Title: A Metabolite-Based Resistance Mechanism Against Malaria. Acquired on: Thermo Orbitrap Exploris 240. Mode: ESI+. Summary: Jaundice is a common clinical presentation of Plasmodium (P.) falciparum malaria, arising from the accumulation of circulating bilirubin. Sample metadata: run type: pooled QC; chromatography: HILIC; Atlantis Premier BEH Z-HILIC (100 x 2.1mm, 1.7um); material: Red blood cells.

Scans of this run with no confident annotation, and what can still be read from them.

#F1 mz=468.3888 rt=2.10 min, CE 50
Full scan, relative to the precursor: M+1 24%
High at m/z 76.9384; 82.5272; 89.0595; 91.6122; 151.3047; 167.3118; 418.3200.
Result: Ion formula probably C24H54NO7+. This scan alone may not settle the call. Some main peaks are unassigned, so the spectrum may be mixed.

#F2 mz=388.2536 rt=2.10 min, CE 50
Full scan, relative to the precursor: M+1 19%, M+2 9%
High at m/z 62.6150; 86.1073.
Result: Ion formula probably C16H38NO9+. This scan alone may not settle the call. Some main peaks are unassigned, so the spectrum may be mixed.

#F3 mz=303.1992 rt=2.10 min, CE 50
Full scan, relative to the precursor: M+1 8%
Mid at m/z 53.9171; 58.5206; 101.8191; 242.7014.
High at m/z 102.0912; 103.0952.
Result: Ion formula C15H28NO5+; adduct and structure open. The selected precursor is its M+1 isotope peak.

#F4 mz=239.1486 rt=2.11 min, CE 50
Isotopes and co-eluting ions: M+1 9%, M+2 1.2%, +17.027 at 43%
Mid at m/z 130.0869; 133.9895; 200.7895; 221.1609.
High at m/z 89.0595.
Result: C10H23O6+; most likely C10H22O6 as [M+H]+. No structure assigned.
Peak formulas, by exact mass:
  89.0595 C4H9O2+
Candidates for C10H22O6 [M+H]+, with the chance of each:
  0.48 pentaethylene glycol, OCCOCCOCCOCCOCCO
  0.52 something else

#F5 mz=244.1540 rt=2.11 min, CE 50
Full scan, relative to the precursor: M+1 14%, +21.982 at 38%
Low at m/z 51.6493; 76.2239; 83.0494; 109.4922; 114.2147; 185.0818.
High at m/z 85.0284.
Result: Ion formula C12H22NO4+; adduct and structure open. Class: Fatty Acyls.
Peak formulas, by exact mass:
  83.0494 C5H7O+
  85.0284 C4H5O2+

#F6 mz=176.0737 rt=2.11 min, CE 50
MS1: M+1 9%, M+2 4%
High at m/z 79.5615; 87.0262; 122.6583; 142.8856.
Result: Ion formula C7H14NO2S+; adduct and structure open. This scan alone may not settle the call. Some main peaks are unassigned, so the spectrum may be mixed.

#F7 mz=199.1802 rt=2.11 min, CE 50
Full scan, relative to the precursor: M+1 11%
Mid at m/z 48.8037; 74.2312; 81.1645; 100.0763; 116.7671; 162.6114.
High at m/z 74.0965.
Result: C11H23N2O+; most likely C11H22N2O as [M+H]+. No structure assigned. Class: Organic carbonic acids and derivatives.
Peak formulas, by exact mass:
  74.0965 C4H12N+
  100.0763 C5H10NO+ loss of C6H13N
Candidates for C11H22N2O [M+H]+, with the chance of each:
  0.22 3-cyclohexyl-1,1-diethylurea, CCN(CC)C(=O)NC1CCCCC1
  0.78 something else

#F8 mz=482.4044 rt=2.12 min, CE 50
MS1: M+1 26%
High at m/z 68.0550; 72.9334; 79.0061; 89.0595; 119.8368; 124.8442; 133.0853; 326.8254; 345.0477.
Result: Ion formula probably C25H56NO7+. This scan alone may not settle the call. Some main peaks are unassigned, so the spectrum may be mixed.

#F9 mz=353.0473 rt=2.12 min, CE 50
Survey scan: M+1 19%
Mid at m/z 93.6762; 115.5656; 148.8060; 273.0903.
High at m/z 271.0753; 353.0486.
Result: Ion formula probably C19H13O5S+.
Peak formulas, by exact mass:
  271.0753 C19H11O2+ loss of H2O3S
  273.0903 C19H13O2+ loss of SO3
  353.0486 precursor
Candidates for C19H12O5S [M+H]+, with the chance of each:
  0.13 2-(3-oxoxanthen-9-yl)benzenesulfonic acid, O=c1ccc2c(-c3ccccc3S(=O)(=O)O)c3ccccc3oc-2c1
  0.11 O=S1(=O)OC2(c3ccccc3Oc3cc(O)ccc32)c2ccccc21 (in silico)
  0.76 something else

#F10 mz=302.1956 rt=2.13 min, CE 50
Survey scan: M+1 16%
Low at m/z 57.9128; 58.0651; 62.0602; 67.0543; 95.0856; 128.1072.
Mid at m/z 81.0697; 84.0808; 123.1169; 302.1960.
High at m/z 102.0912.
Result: [M+H]+ of C15H27NO5; best candidate, uncertain: CC1(C)CC(OC(=O)CCC(=O)O)CC(C)(C)N1CCO.
Peak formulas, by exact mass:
  58.0651 C3H8N+
  62.0602 C2H8NO+
  81.0697 C6H9+
  84.0808 C5H10N+
  102.0912 C5H12NO+
  123.1169 C9H15+
  302.1960 precursor
Candidates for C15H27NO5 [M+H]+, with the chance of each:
  0.64 CC1(C)CC(OC(=O)CCC(=O)O)CC(C)(C)N1CCO
  0.05 CC1(C)CC(O)CC(C)(C)N1CCOC(=O)CCC(=O)O
  0.04 CCON1C(C)(C)CC(OC(=O)CCC(=O)O)CC1(C)C
  0.03 CC(O)N1C(C)(C)CC(OC(=O)CCC(=O)O)CC1(C)C
  0.24 something else

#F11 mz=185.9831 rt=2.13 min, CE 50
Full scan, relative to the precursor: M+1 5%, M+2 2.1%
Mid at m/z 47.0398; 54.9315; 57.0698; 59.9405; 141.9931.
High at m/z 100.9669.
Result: Reads as inorganic or metal-containing ion.

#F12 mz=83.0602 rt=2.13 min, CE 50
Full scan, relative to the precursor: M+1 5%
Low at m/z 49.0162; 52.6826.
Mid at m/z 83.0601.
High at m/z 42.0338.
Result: Ion formula C4H7N2+; adduct and structure open. This scan alone may not settle the call.
Peak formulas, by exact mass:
  42.0338 C2H4N+ loss of C2H3N
  83.0601 precursor

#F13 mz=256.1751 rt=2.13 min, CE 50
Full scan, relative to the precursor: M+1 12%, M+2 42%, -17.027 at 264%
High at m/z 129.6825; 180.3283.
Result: Ion formula C10H26NO6+; adduct and structure open. Another ion of the same compound would help confirm this.

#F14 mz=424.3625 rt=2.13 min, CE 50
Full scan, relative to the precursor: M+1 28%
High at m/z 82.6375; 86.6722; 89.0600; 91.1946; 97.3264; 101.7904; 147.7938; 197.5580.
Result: Ion formula probably C22H50NO6+. This scan alone may not settle the call. Some main peaks are unassigned, so the spectrum may be mixed.

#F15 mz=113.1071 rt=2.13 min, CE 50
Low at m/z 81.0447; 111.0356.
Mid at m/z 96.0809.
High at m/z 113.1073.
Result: C6H13N2+; most likely C6H12N2 as [M+H]+. No structure assigned.

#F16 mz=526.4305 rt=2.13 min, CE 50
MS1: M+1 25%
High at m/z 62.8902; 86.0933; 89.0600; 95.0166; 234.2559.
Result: Ion formula probably C27H60NO8+. This scan alone may not settle the call. Some main peaks are unassigned, so the spectrum may be mixed.

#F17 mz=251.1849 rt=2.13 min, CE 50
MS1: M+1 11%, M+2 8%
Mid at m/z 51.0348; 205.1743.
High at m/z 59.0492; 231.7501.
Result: Ion formula probably C12H27O5+.
Peak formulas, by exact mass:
  59.0492 C3H7O+
Candidates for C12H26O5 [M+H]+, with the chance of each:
  0.28 Tetrapropylene glycol, CC(O)COC(C)COC(C)COC(C)CO
  0.03 CC(O)COC(C)COCC(C)OCC(C)O
  0.69 something else

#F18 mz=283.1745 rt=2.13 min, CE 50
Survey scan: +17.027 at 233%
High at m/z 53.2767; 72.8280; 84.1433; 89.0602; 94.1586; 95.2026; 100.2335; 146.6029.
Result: Ion formula C12H27O7+; adduct and structure open. This scan alone may not settle the call. Some main peaks are unassigned, so the spectrum may be mixed.

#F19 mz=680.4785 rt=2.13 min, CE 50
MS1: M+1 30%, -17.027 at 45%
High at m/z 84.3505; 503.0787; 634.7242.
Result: Ion formula probably C42H67NO4P+. Another ion of the same compound would help confirm this. Some main peaks are unassigned, so the spectrum may be mixed.
